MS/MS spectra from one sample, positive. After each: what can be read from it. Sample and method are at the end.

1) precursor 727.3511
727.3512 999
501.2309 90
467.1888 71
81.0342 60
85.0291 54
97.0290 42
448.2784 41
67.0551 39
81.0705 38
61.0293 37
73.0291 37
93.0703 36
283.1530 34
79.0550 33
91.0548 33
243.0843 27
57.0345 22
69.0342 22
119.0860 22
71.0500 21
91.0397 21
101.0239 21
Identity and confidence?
By mass alone: 119.0860 C9H11+, 101.0239 C4H5O3+, 97.0290 C5H5O2+, 93.0703 C7H9+, 91.0548 C7H7+. Commonly read as 91.0548 (benzyl or tropylium), though other structures fit. Formula: undetermined. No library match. Collision energy 27.5.

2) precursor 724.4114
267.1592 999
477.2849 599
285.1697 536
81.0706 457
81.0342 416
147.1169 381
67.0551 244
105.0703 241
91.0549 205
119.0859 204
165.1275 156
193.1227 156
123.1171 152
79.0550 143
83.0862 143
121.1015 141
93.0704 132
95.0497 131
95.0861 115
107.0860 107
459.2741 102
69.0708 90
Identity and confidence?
By mass alone: 165.1275 C11H17O+, 147.1169 C11H15+, 123.1171 C9H15+, 121.1015 C9H13+, 119.0859 C9H11+, 107.0860 C8H11+, 105.0703 C8H9+, 95.0861 C7H11+, 95.0497 C6H7O+, 93.0704 C7H9+. Formula candidates: C38H64NO8P2+ 0.08. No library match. Collision energy 27.5.

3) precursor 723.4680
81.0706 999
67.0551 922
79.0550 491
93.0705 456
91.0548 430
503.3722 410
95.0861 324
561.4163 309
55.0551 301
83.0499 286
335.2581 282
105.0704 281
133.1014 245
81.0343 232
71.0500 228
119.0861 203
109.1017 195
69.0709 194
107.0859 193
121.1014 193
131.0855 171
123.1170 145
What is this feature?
Ion formula probably C40H67O11+. Estimated probability 0.56. Collision energy 27.5.
Assigned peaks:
  m/z 55.0551 C4H7+
  m/z 67.0551 C5H7+
  m/z 69.0709 C5H9+
  m/z 71.0500 C4H7O+
  m/z 79.0550 C6H7+
  m/z 81.0343 C5H5O+
  m/z 81.0706 C6H9+
  m/z 83.0499 C5H7O+
  m/z 91.0548 C7H7+
  m/z 93.0705 C7H9+
  m/z 95.0861 C7H11+
  m/z 105.0704 C8H9+
  m/z 107.0859 C8H11+
  m/z 109.1017 C8H13+
  m/z 119.0861 C9H11+
  m/z 121.1014 C9H13+
  m/z 123.1170 C9H15+
  m/z 131.0855 C10H11+
  m/z 133.1014 C10H13+
  m/z 335.2581 C21H35O3+
  m/z 561.4163 C34H57O6+

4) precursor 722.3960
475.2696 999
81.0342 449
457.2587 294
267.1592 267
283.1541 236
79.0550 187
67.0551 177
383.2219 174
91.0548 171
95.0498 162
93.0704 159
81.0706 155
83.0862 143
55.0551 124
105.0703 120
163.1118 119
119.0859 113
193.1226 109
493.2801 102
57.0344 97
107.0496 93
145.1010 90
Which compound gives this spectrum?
Ion formula probably C34H60NO15+. Estimated probability 0.63. Collision energy 27.5.
Assigned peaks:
  m/z 55.0551 C4H7+
  m/z 57.0344 C3H5O+
  m/z 67.0551 C5H7+
  m/z 79.0550 C6H7+
  m/z 81.0342 C5H5O+
  m/z 81.0706 C6H9+
  m/z 83.0862 C6H11+
  m/z 91.0548 C7H7+
  m/z 93.0704 C7H9+
  m/z 95.0498 C6H7O+
  m/z 105.0703 C8H9+
  m/z 107.0496 C7H7O+
  m/z 119.0859 C9H11+
  m/z 145.1010 C11H13+
  m/z 163.1118 C11H15O+
  m/z 193.1226 C12H17O2+
  m/z 267.1592 C15H23O4+
  m/z 283.1541 C15H23O5+
  m/z 383.2219 C24H31O4+

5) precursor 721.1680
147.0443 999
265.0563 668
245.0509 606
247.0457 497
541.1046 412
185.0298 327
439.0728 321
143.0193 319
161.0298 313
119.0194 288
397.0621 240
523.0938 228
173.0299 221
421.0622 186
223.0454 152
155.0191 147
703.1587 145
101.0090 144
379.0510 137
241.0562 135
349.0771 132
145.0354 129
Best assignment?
Precursor loses H2O to 703.1587, C6H12O6 to 541.1046, C12H20O10 to 397.0621. Formula candidates: C25H37O24+ 0.89. The first would be C25H36O24 as [M+H]+. Assuming C25H37O24+: main product ions: 703.1587 C25H35O23+, 541.1046 C19H25O18+, 523.0938 C19H23O17+, 439.0728 C15H19O15+, 421.0622 C15H17O14+, 397.0621 C13H17O14+, 379.0510 C13H15O13+, 349.0771 C13H17O11+, 265.0563 C9H13O9+, 247.0457 C9H11O8+, 245.0509 C6H13O10+, 241.0562 C7H13O9+, 223.0454 C7H11O8+, 185.0298 C4H9O8+, 173.0299 C3H9O8+, 155.0191 C3H7O7+, 147.0443 C9H7O2+, 143.0193 C2H7O7+. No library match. Collision energy 27.5.

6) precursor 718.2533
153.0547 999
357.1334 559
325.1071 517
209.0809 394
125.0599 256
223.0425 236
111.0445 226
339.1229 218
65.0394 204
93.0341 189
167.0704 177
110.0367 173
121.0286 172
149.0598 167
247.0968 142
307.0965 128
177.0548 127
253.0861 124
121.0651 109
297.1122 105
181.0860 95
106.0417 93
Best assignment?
By mass alone: 153.0547 C8H9O3+, 125.0599 C7H9O2+, 121.0651 C8H9O+, 111.0445 C6H7O2+, 93.0341 C6H5O+. Formula candidates: C29H45NNaO18+ 0.22. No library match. Collision energy 27.5.

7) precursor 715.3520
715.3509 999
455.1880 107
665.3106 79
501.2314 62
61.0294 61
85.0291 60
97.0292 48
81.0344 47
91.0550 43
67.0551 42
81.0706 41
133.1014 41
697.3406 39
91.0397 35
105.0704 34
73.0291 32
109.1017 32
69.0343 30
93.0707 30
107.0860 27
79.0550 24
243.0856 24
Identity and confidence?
Precursor loses H2O to 697.3406. By mass alone: 133.1014 C10H13+, 109.1017 C8H13+, 107.0860 C8H11+, 105.0704 C8H9+. Formula: undetermined. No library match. Collision energy 27.5.

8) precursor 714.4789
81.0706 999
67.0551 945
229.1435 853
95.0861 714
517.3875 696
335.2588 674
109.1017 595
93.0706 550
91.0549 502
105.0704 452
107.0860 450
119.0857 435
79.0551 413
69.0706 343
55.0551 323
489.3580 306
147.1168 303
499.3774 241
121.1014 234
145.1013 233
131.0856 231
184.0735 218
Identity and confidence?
By mass alone: 147.1168 C11H15+, 145.1013 C11H13+, 131.0856 C10H11+, 121.1014 C9H13+, 119.0857 C9H11+, 109.1017 C8H13+, 107.0860 C8H11+, 105.0704 C8H9+, 95.0861 C7H11+. Formula: undetermined. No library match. Collision energy 27.5.

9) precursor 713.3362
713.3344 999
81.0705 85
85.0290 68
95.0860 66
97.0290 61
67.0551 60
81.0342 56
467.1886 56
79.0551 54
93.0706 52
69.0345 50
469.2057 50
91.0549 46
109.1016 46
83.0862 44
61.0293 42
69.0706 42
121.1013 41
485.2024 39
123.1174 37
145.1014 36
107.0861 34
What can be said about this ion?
By mass alone: 145.1014 C11H13+, 123.1174 C9H15+, 121.1013 C9H13+, 109.1016 C8H13+, 107.0861 C8H11+, 97.0290 C5H5O2+, 95.0860 C7H11+, 85.0290 C4H5O2+. Formula: undetermined. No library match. Collision energy 27.5.

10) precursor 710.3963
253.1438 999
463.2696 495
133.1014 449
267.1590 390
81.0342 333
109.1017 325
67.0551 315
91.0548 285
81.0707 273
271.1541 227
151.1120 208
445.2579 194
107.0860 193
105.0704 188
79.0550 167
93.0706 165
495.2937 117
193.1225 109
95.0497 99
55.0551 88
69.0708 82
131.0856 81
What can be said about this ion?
Ion formula probably C33H60NO15+. Estimated probability 0.58. Collision energy 27.5.
Assigned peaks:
  m/z 55.0551 C4H7+
  m/z 67.0551 C5H7+
  m/z 69.0708 C5H9+
  m/z 79.0550 C6H7+
  m/z 81.0342 C5H5O+
  m/z 81.0707 C6H9+
  m/z 91.0548 C7H7+
  m/z 93.0706 C7H9+
  m/z 95.0497 C6H7O+
  m/z 105.0704 C8H9+
  m/z 107.0860 C8H11+
  m/z 109.1017 C8H13+
  m/z 131.0856 C10H11+
  m/z 133.1014 C10H13+
  m/z 151.1120 C10H15O+
  m/z 193.1225 C12H17O2+
  m/z 253.1438 C14H21O4+
  m/z 267.1590 C15H23O4+
  m/z 271.1541 C14H23O5+

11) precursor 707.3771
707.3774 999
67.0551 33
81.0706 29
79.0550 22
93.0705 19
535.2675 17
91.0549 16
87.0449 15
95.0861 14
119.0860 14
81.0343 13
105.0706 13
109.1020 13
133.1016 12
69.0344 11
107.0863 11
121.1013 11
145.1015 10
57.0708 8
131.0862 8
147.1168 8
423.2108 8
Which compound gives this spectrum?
By mass alone: 147.1168 C11H15+, 145.1015 C11H13+, 133.1016 C10H13+, 131.0862 C10H11+, 121.1013 C9H13+, 119.0860 C9H11+, 95.0861 C7H11+, 93.0705 C7H9+. Formula: undetermined. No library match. Collision energy 27.5.

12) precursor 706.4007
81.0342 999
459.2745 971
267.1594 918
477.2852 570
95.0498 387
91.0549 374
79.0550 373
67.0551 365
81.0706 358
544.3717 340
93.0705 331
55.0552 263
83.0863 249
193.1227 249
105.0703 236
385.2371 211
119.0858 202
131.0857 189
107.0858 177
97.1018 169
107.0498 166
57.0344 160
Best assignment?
C34H60NO14+; most likely C34H56O14 as [M+NH4]+. No structure assigned. Estimated probability 0.77. Collision energy 27.5.
Assigned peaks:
  m/z 55.0552 C4H7+
  m/z 57.0344 C3H5O+
  m/z 67.0551 C5H7+
  m/z 79.0550 C6H7+
  m/z 81.0342 C5H5O+
  m/z 81.0706 C6H9+
  m/z 83.0863 C6H11+
  m/z 91.0549 C7H7+
  m/z 93.0705 C7H9+
  m/z 95.0498 C6H7O+
  m/z 97.1018 C7H13+
  m/z 105.0703 C8H9+
  m/z 107.0498 C7H7O+
  m/z 107.0858 C8H11+
  m/z 119.0858 C9H11+
  m/z 131.0857 C10H11+
  m/z 193.1227 C12H17O2+
  m/z 267.1594 C15H23O4+
  m/z 385.2371 C24H33O4+

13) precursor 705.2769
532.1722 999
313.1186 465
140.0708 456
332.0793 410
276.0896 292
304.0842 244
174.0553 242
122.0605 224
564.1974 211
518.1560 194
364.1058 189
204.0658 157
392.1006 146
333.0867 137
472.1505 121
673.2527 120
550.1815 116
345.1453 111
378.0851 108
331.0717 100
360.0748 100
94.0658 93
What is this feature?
By mass alone: 140.0708 C7H10NO2+, 122.0605 C7H8NO+. Formula candidates: C36H41N4O11+ 0.08. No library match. Collision energy 27.5.

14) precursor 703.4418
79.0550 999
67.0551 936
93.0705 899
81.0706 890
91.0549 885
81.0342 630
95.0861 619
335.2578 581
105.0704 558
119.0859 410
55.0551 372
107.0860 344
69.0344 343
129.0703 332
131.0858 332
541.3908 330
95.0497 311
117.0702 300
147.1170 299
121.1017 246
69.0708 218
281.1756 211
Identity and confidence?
By mass alone: 147.1170 C11H15+, 131.0858 C10H11+, 129.0703 C10H9+, 121.1017 C9H13+, 119.0859 C9H11+, 117.0702 C9H9+, 107.0860 C8H11+, 105.0704 C8H9+, 95.0861 C7H11+, 95.0497 C6H7O+, 93.0705 C7H9+. Formula: undetermined. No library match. Collision energy 27.5.

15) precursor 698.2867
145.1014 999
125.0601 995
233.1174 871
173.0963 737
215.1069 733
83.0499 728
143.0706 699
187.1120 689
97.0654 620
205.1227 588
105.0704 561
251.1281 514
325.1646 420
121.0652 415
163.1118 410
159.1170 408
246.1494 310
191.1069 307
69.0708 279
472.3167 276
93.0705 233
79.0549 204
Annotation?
Formula candidates: C29H48NO18+ 0.75. Assuming C29H48NO18+: fragments: 325.1646 C17H25O6+, 251.1281 C14H19O4+, 246.1494 C15H20NO2+, 233.1174 C14H17O3+, 215.1069 C14H15O2+, 205.1227 C13H17O2+, 191.1069 C12H15O2+, 187.1120 C13H15O+, 173.0963 C12H13O+, 163.1118 C11H15O+, 159.1170 C12H15+, 145.1014 C11H13+, 143.0706 C7H11O3+, 125.0601 C7H9O2+, 121.0652 C8H9O+, 105.0704 C8H9+, 97.0654 C6H9O+, 93.0705 C7H9+, 83.0499 C5H7O+, 79.0549 C6H7+, 69.0708 C5H9+. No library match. Collision energy 27.5.

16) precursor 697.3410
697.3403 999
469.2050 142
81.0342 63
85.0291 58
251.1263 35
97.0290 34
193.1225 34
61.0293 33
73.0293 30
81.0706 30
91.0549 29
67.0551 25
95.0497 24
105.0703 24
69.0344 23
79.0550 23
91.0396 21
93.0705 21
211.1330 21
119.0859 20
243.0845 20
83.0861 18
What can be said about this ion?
Tentatively the lipid MGDG 24:4;O4 (C33H54O14, [M+Na]+). Estimated probability 0.52. Collision energy 27.5.
Assigned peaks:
  m/z 61.0293 C2H5O2+
  m/z 67.0551 C5H7+
  m/z 69.0344 C4H5O+
  m/z 73.0293 C3H5O2+
  m/z 79.0550 C6H7+
  m/z 81.0342 C5H5O+
  m/z 81.0706 C6H9+
  m/z 83.0861 C6H11+
  m/z 85.0291 C4H5O2+
  m/z 91.0396 C3H7O3+
  m/z 91.0549 C7H7+
  m/z 93.0705 C7H9+
  m/z 95.0497 C6H7O+
  m/z 97.0290 C5H5O2+
  m/z 105.0703 C8H9+
  m/z 119.0859 C9H11+
  m/z 193.1225 C12H17O2+
  m/z 211.1330 C12H19O3+
  m/z 243.0845 C9H16NaO6+
  m/z 251.1263 C12H20NaO4+
  m/z 469.2050 C21H34NaO10+
  m/z 697.3403 precursor

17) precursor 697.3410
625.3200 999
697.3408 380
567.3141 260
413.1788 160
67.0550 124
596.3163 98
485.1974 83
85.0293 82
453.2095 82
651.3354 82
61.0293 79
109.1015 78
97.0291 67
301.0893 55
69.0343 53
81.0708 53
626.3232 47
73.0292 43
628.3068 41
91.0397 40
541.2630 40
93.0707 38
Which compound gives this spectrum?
By mass alone: 109.1015 C8H13+. Formula candidates: C42H50ClN2O5+ 0.18. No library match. Collision energy 27.5.

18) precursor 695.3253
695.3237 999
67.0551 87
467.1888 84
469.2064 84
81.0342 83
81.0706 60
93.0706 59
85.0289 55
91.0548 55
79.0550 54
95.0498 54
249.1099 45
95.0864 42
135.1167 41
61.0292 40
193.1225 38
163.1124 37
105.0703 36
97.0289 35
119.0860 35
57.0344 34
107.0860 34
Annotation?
C33H52NaO14+; most likely C33H52O14 as [M+Na]+. No structure assigned. Estimated probability 0.77. Collision energy 27.5.
Assigned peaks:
  m/z 57.0344 C3H5O+
  m/z 61.0292 C2H5O2+
  m/z 67.0551 C5H7+
  m/z 79.0550 C6H7+
  m/z 81.0342 C5H5O+
  m/z 81.0706 C6H9+
  m/z 85.0289 C4H5O2+
  m/z 91.0548 C7H7+
  m/z 93.0706 C7H9+
  m/z 95.0498 C6H7O+
  m/z 95.0864 C7H11+
  m/z 97.0289 C5H5O2+
  m/z 105.0703 C8H9+
  m/z 107.0860 C8H11+
  m/z 119.0860 C9H11+
  m/z 135.1167 C10H15+
  m/z 163.1124 C11H15O+
  m/z 193.1225 C12H17O2+
  m/z 249.1099 C12H18NaO4+
  m/z 467.1888 C21H32NaO10+
  m/z 695.3237 precursor

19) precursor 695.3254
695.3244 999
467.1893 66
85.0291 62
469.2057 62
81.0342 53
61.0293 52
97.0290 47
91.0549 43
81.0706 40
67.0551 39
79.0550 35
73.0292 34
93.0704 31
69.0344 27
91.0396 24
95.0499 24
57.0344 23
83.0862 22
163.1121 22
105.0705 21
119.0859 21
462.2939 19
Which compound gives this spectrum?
Ion formula probably C33H52NaO14+. Estimated probability 0.56. Collision energy 27.5.
Assigned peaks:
  m/z 57.0344 C3H5O+
  m/z 61.0293 C2H5O2+
  m/z 67.0551 C5H7+
  m/z 69.0344 C4H5O+
  m/z 73.0292 C3H5O2+
  m/z 79.0550 C6H7+
  m/z 81.0342 C5H5O+
  m/z 81.0706 C6H9+
  m/z 83.0862 C6H11+
  m/z 85.0291 C4H5O2+
  m/z 91.0396 C3H7O3+
  m/z 91.0549 C7H7+
  m/z 93.0704 C7H9+
  m/z 95.0499 C6H7O+
  m/z 97.0290 C5H5O2+
  m/z 105.0705 C8H9+
  m/z 119.0859 C9H11+
  m/z 163.1121 C11H15O+
  m/z 467.1893 C21H32NaO10+
  m/z 469.2057 C21H34NaO10+
  m/z 695.3244 precursor

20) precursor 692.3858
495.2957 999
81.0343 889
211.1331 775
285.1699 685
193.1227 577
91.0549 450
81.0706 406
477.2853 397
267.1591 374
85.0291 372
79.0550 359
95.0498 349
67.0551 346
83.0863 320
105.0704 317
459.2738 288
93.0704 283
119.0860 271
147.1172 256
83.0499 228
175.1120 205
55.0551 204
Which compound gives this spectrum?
Tentatively the lipid MGDG 24:4;O4 (C33H54O14, [M+NH4]+). Estimated probability 0.56. Collision energy 27.5.
Assigned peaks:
  m/z 55.0551 C4H7+
  m/z 67.0551 C5H7+
  m/z 79.0550 C6H7+
  m/z 81.0343 C5H5O+
  m/z 81.0706 C6H9+
  m/z 83.0499 C5H7O+
  m/z 83.0863 C6H11+
  m/z 85.0291 C4H5O2+
  m/z 91.0549 C7H7+
  m/z 93.0704 C7H9+
  m/z 95.0498 C6H7O+
  m/z 105.0704 C8H9+
  m/z 119.0860 C9H11+
  m/z 147.1172 C11H15+
  m/z 175.1120 C12H15O+
  m/z 193.1227 C12H17O2+
  m/z 211.1331 C12H19O3+
  m/z 267.1591 C15H23O4+
  m/z 285.1699 C15H25O5+
  m/z 495.2957 C27H43O8+

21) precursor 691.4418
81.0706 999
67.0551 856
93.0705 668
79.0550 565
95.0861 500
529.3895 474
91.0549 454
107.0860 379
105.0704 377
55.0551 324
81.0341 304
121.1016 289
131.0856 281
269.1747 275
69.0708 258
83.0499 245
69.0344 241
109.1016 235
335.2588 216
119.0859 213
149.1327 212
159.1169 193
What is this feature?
Ion formula probably C39H63O10+. Estimated probability 0.56. Collision energy 27.5.
Assigned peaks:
  m/z 55.0551 C4H7+
  m/z 67.0551 C5H7+
  m/z 69.0344 C4H5O+
  m/z 69.0708 C5H9+
  m/z 79.0550 C6H7+
  m/z 81.0341 C5H5O+
  m/z 81.0706 C6H9+
  m/z 83.0499 C5H7O+
  m/z 91.0549 C7H7+
  m/z 93.0705 C7H9+
  m/z 95.0861 C7H11+
  m/z 105.0704 C8H9+
  m/z 107.0860 C8H11+
  m/z 109.1016 C8H13+
  m/z 119.0859 C9H11+
  m/z 121.1016 C9H13+
  m/z 131.0856 C10H11+
  m/z 149.1327 C11H17+
  m/z 159.1169 C12H15+
  m/z 269.1747 C15H25O4+
  m/z 335.2588 C21H35O3+
  m/z 529.3895 C33H53O5+

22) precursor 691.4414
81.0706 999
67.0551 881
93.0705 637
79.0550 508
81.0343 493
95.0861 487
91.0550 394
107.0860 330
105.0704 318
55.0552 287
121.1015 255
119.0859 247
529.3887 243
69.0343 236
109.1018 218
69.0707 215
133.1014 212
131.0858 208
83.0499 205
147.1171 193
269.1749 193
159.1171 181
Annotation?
Ion formula probably C39H63O10+. Estimated probability 0.56. Collision energy 27.5.
Assigned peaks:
  m/z 55.0552 C4H7+
  m/z 67.0551 C5H7+
  m/z 69.0343 C4H5O+
  m/z 69.0707 C5H9+
  m/z 79.0550 C6H7+
  m/z 81.0343 C5H5O+
  m/z 81.0706 C6H9+
  m/z 83.0499 C5H7O+
  m/z 91.0550 C7H7+
  m/z 93.0705 C7H9+
  m/z 95.0861 C7H11+
  m/z 105.0704 C8H9+
  m/z 107.0860 C8H11+
  m/z 109.1018 C8H13+
  m/z 119.0859 C9H11+
  m/z 121.1015 C9H13+
  m/z 131.0858 C10H11+
  m/z 133.1014 C10H13+
  m/z 147.1171 C11H15+
  m/z 159.1171 C12H15+
  m/z 269.1749 C15H25O4+
  m/z 529.3887 C33H53O5+

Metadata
Species named by the depositors: Rhynchosia volubilis
MS platform: Q Exactive
Title: Reference metabolome of Rhynchosia volubilis, several tissues, redundant spectra removed
